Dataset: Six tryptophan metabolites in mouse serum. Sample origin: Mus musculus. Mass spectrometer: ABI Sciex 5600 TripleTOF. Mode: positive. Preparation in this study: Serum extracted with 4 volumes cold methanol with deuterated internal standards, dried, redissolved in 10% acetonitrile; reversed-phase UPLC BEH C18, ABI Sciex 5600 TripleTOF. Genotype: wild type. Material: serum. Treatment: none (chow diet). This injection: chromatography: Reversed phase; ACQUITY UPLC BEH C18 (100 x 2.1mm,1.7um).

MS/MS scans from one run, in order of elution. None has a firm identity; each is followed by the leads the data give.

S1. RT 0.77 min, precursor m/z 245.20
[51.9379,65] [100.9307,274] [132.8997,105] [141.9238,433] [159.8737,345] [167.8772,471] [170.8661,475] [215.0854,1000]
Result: Likely inorganic or metal-containing ion. A better scan would help confirm this.

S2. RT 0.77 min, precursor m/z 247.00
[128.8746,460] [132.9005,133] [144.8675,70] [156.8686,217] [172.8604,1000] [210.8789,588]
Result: Likely inorganic or metal-containing ion.

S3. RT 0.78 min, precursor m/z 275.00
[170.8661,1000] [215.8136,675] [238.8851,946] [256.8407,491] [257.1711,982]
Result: Likely inorganic or metal-containing ion. A better scan would help confirm this.

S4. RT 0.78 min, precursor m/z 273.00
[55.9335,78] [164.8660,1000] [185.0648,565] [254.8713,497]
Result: Likely inorganic or metal-containing ion. A better scan would help confirm this.

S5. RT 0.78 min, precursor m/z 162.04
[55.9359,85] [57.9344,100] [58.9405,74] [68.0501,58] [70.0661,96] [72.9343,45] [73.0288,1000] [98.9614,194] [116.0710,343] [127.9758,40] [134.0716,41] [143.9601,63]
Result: By mass alone: 73.0288 C3H5O2+.

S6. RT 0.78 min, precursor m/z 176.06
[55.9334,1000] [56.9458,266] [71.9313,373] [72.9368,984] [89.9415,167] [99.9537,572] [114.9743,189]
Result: Likely inorganic or metal-containing ion.

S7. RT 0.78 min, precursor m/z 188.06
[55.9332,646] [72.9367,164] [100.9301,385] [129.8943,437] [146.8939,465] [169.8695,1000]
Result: Likely inorganic or metal-containing ion. A better scan would help confirm this.

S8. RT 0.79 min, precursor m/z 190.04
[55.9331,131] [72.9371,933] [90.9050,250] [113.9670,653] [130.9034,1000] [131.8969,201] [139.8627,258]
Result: Likely inorganic or metal-containing ion. A better scan would help confirm this.
